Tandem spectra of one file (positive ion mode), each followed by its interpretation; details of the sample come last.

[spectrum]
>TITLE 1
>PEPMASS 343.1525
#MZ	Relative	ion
105.034	100	C7H5O+
106.038	8
123.037	4
153.053	5
163.075	88	C10H11O2+
164.079	9
181.050	8	C9H9O4+
185.080	13	C9H13O4+
215.019	4
Assignment: [M+H]+ of C20H22O5; best candidate, uncertain: Di(propylene glycol) dibenzoate, CC(COCC(C)OC(=O)c1ccccc1)OC(=O)c1ccccc1. Class: Benzene and substituted derivatives. RT 2.3 min.
Chance of each structure for C20H22O5 [M+H]+: Di(propylene glycol) dibenzoate, CC(COCC(C)OC(=O)c1ccccc1)OC(=O)c1ccccc1, p=0.60 | 2-(2-benzoyloxypropoxy)propyl benzoate, CC(COC(=O)c1ccccc1)OCC(C)OC(=O)c1ccccc1, p=0.11 | 3-(3-benzoyloxypropoxy)propyl benzoate, O=C(OCCCOCCCOC(=O)c1ccccc1)c1ccccc1, p=0.10 | 2-(1-benzoyloxypropan-2-yloxy)propyl benzoate, CC(COC(=O)c1ccccc1)OC(C)COC(=O)c1ccccc1, p=0.09 | something else, p=0.10

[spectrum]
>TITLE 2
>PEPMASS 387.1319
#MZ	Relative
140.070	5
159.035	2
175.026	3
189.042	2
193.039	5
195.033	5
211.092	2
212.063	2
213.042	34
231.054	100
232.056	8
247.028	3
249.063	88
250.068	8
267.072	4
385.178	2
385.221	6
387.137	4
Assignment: Ranked ion formulas (unconfirmed): C18H19N4O6+ 0.09. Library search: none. RT 3.0 min.

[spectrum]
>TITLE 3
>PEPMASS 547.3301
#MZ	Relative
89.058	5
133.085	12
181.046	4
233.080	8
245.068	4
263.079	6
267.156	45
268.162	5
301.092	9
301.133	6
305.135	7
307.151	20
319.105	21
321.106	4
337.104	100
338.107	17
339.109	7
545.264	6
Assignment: Ion formula probably C24H51O13+. This scan alone may not settle the call. Some main peaks are unassigned, so the spectrum may be mixed. RT 3.3 min.

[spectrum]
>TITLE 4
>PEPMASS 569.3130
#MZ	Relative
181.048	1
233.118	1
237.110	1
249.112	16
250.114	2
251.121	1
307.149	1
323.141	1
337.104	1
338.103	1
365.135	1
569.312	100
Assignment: [M+Na]+ of C24H50O13, probably dodecaethylene glycol, OCCOCCOCCOCCOCCOCCOCCOCCOCCOCCOCCOCCO. This ion alone may not settle the call. RT 3.3 min.

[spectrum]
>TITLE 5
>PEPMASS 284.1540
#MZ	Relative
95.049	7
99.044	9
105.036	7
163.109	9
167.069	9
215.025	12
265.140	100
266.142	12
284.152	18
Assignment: Ion formula probably C13H24NaO5+. The selected precursor is its M+1 isotope peak. RT 2.9 min.

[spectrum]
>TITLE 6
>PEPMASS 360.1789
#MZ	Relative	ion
105.033	81	C7H5O+
106.038	5
163.075	100	C10H11O2+
164.080	13
Assignment: [M+NH4]+ of C20H22O5; best candidate, uncertain: Di(propylene glycol) dibenzoate, CC(COCC(C)OC(=O)c1ccccc1)OC(=O)c1ccccc1. Class: Benzene and substituted derivatives. RT 2.7 min.
Chance of each structure for C20H22O5 [M+NH4]+: Di(propylene glycol) dibenzoate, CC(COCC(C)OC(=O)c1ccccc1)OC(=O)c1ccccc1, p=0.63 | 2-(2-benzoyloxypropoxy)propyl benzoate, CC(COC(=O)c1ccccc1)OCC(C)OC(=O)c1ccccc1, p=0.14 | 2-(1-benzoyloxypropan-2-yloxy)propyl benzoate, CC(COC(=O)c1ccccc1)OC(C)COC(=O)c1ccccc1, p=0.06 | 3-(3-benzoyloxypropoxy)propyl benzoate, O=C(OCCCOCCCOC(=O)c1ccccc1)c1ccccc1, p=0.04 | something else, p=0.13

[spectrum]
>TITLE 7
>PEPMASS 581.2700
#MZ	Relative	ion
265.140	16	C13H22NaO4+
267.156	100	C13H24NaO4+
268.159	15
323.145	3
337.041	2
337.103	80	C18H18NaO5+
337.163	2
338.107	18
339.139	2
339.178	3
365.135	4	C20H22NaO5+
423.131	2
Assignment: Likely formula C31H42O9 ([M+Na]+, ion C31H42NaO9+). This scan alone may not settle the call. RT 3.1 min.

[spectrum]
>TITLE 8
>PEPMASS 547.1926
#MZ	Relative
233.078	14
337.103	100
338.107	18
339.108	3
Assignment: Ranked ion formulas (unconfirmed): C26H31N2O11+ 0.10. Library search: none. RT 2.0 min.

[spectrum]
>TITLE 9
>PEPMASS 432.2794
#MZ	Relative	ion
89.060	80	C4H9O2+
90.063	8
133.086	100	C6H13O3+
134.092	12
177.113	49	C8H17O4+
231.054	14
233.075	6
247.088	7
249.064	25
265.139	6
285.066	6
303.091	6
415.253	19	C18H39O10+ loss of NH3
Assignment: [M+NH4]+ of C18H38O10, probably Nonaethylene glycol, OCCOCCOCCOCCOCCOCCOCCOCCOCCO. Class: Organooxygen compounds. RT 3.0 min.
Chance of each structure for C18H38O10 [M+NH4]+: Nonaethylene glycol, OCCOCCOCCOCCOCCOCCOCCOCCOCCO, p=0.84 | something else, p=0.16

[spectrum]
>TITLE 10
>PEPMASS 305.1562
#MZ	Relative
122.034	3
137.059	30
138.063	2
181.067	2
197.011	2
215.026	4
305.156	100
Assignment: [M+Na]+ of C12H26O7, probably Hexaethylene glycol, OCCOCCOCCOCCOCCOCCO. This ion alone may not settle the call. RT 2.1 min.

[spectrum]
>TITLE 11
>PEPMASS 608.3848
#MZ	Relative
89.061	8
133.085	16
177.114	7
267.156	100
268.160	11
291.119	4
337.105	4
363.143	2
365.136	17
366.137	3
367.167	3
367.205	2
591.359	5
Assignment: Ion formula probably C26H58NO14+. Some main peaks are unassigned, so the spectrum may be mixed. RT 3.4 min.

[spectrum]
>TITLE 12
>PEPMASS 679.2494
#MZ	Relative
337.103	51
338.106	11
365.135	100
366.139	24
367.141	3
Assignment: Ranked ion formulas (unconfirmed): C29H43O18+ 0.13. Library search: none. RT 2.3 min.

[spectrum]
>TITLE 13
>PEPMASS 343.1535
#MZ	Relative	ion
95.050	3
105.034	100	C7H5O+
106.037	4
153.089	3
163.075	93	C10H11O2+
164.077	12
181.049	9	C9H9O4+
341.155	4
341.194	10
Assignment: [M+H]+ of C20H22O5; best candidate, uncertain: Di(propylene glycol) dibenzoate, CC(COCC(C)OC(=O)c1ccccc1)OC(=O)c1ccccc1. RT 3.3 min.
Chance of each structure for C20H22O5 [M+H]+: Di(propylene glycol) dibenzoate, CC(COCC(C)OC(=O)c1ccccc1)OC(=O)c1ccccc1, p=0.60 | 2-(2-benzoyloxypropoxy)propyl benzoate, CC(COC(=O)c1ccccc1)OCC(C)OC(=O)c1ccccc1, p=0.11 | 3-(3-benzoyloxypropoxy)propyl benzoate, O=C(OCCCOCCCOC(=O)c1ccccc1)c1ccccc1, p=0.10 | 2-(1-benzoyloxypropan-2-yloxy)propyl benzoate, CC(COC(=O)c1ccccc1)OC(C)COC(=O)c1ccccc1, p=0.09 | something else, p=0.10

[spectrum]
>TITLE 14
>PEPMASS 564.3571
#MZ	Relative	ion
89.060	32	C4H9O2+
90.064	7
131.070	7	C6H11O3+
133.086	100	C6H13O3+
134.089	10
177.112	45	C8H17O4+
221.139	9	C10H21O5+
249.107	8
251.124	8
279.119	6
307.150	15
319.105	7
323.147	8
337.104	62
338.107	11
365.136	11
547.330	35	C24H51O13+ loss of NH3
548.332	9
Assignment: [M+NH4]+ of C24H50O13, probably dodecaethylene glycol, OCCOCCOCCOCCOCCOCCOCCOCCOCCOCCOCCOCCO. Class: Organooxygen compounds. RT 3.3 min.
Chance of each structure for C24H50O13 [M+NH4]+: dodecaethylene glycol, OCCOCCOCCOCCOCCOCCOCCOCCOCCOCCOCCOCCO, p=0.82 | something else, p=0.18

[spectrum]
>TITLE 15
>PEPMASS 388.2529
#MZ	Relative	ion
89.060	80	C4H9O2+
133.086	100	C6H13O3+
163.078	7
177.113	27	C8H17O4+
215.020	5
221.140	5
233.074	5
240.151	5
371.228	15	C16H35O9+ loss of NH3
Assignment: [M+NH4]+ of C16H34O9, probably Octaethylene glycol, OCCOCCOCCOCCOCCOCCOCCOCCO. Class: Organooxygen compounds. RT 2.8 min.
Chance of each structure for C16H34O9 [M+NH4]+: Octaethylene glycol, OCCOCCOCCOCCOCCOCCOCCOCCO, p=0.89 | something else, p=0.11

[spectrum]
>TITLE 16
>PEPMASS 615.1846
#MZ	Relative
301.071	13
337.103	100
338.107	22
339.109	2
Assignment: Ranked ion formulas (unconfirmed): C34H31O11+ 0.15. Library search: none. RT 2.7 min.

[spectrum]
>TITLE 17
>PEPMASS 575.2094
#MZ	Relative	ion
149.061	2	C9H9O2+
181.049	2
233.076	3
249.112	7
250.115	5
251.120	2
261.043	2
261.111	10
265.105	2
265.141	10
307.147	3
337.104	26	C18H18NaO5+
338.107	4
365.136	21	C20H22NaO5+
366.139	8
367.139	2
417.163	2
575.208	100	C27H36NaO12+ precursor
Assignment: [M+Na]+ of C27H36O12; probably Lyoniside, COc1cc(C2c3c(cc(OC)c(O)c3OC)CC(CO)C2COC2OCC(O)C(O)C2O)cc(OC)c1O or a near isomer. This scan alone may not settle the call. RT 3.3 min.
Chance of each structure for C27H36O12 [M+Na]+: Lyoniside, COc1cc(C2c3c(cc(OC)c(O)c3OC)CC(CO)C2COC2OCC(O)C(O)C2O)cc(OC)c1O, p=0.23 | COc1cc(C2c3c(cc(OC)c(OC4OCC(O)C(O)C4O)c3OC)CC(CO)C2CO)cc(OC)c1O, p=0.04 | something else, p=0.73

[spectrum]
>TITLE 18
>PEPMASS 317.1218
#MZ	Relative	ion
95.052	2
105.034	38	C7H5O+
106.036	2
149.059	100	C9H9O2+
150.063	11
152.046	3
167.070	7	C9H11O3+
178.061	7
179.033	3
182.056	14
183.061	2
194.057	13
197.079	11	C10H13O4+
209.080	6	C11H13O4+
235.093	2
Assignment: Ion formula probably C14H21O8+. The call may need more than this one scan. RT 2.5 min.

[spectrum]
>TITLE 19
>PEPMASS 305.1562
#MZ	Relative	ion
122.035	2
137.060	32	C8H9O2+
305.155	100	C12H26NaO7+ precursor
Assignment: [M+Na]+ of C12H26O7, probably Hexaethylene glycol, OCCOCCOCCOCCOCCOCCO. This ion alone may not settle the call. RT 2.0 min.

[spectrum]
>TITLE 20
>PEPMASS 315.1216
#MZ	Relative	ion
105.034	36	C7H5O+ benzoyl
106.036	3
149.059	100	C9H9O2+
150.062	10
Assignment: [M+H]+ of C18H18O5, probably Diethylene glycol dibenzoate, O=C(OCCOCCOC(=O)c1ccccc1)c1ccccc1. This scan alone may not settle the call. RT 2.7 min.
Chance of each structure for C18H18O5 [M+H]+: Diethylene glycol dibenzoate, O=C(OCCOCCOC(=O)c1ccccc1)c1ccccc1, p=0.85 | something else, p=0.15

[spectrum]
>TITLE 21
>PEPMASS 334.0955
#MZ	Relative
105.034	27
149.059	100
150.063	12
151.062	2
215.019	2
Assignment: Formula: undetermined. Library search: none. RT 2.1 min.

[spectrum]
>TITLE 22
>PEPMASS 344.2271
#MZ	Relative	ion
89.060	45	C4H9O2+
105.033	100	C7H5O+
106.038	8
107.037	5
133.084	45	C6H13O3+
137.058	5	C8H9O2+
153.050	5
154.063	6
163.075	98	C10H11O2+
164.077	13
177.108	17
185.080	8	C9H13O4+
327.207	5
328.206	5
Assignment: [M+NH4]+ of C14H30O8, probably heptaethylene glycol, OCCOCCOCCOCCOCCOCCOCCO. RT 2.6 min.
Chance of each structure for C14H30O8 [M+NH4]+: heptaethylene glycol, OCCOCCOCCOCCOCCOCCOCCO, p=0.88 | something else, p=0.12

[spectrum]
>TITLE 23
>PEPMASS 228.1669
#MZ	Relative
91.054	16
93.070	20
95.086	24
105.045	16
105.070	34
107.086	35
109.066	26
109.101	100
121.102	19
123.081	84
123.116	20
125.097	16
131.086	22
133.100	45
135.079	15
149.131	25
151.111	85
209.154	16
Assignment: Likely formula C13H22O3 ([M+H]+, ion C13H23O3+). The selected precursor is its M+1 isotope peak. RT 3.4 min.

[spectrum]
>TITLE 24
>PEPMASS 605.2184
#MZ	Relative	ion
181.047	3	C7H10NaO4+
249.114	8	C14H17O4+
250.118	4
261.111	2
265.102	4
265.143	4
267.154	3
290.107	3
291.119	18
292.124	4
293.093	3
293.134	4
295.150	5
337.105	19	C18H18NaO5+
338.104	4
365.134	35
366.136	4
605.219	100	C28H38NaO13+ precursor
Assignment: [M+Na]+ of C28H38O13; probably Lyoniresinol 9'-glucoside, COc1cc(C2c3c(cc(OC)c(O)c3OC)CC(CO)C2COC2OC(CO)C(O)C(O)C2O)cc(OC)c1O or a near isomer. Class: Lignan glycosides. RT 3.1 min.
Chance of each structure for C28H38O13 [M+Na]+: Lyoniresinol 9'-glucoside, COc1cc(C2c3c(cc(OC)c(O)c3OC)CC(CO)C2COC2OC(CO)C(O)C(O)C2O)cc(OC)c1O, p=0.72 | Lyoniresinol 9-glucoside, COc1cc(C2c3c(cc(OC)c(O)c3OC)CC(COC3OC(CO)C(O)C(O)C3O)C2CO)cc(OC)c1O, p=0.03 | something else, p=0.25

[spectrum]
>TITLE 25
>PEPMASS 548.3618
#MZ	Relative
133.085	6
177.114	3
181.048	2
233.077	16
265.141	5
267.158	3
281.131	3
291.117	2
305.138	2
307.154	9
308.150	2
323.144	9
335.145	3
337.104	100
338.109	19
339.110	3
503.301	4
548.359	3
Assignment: Ion formula probably C24H54NO12+. This scan alone may not settle the call. Some main peaks are unassigned, so the spectrum may be mixed. RT 3.2 min.

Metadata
Species: Homo sapiens
MS platform: maXis
Preparation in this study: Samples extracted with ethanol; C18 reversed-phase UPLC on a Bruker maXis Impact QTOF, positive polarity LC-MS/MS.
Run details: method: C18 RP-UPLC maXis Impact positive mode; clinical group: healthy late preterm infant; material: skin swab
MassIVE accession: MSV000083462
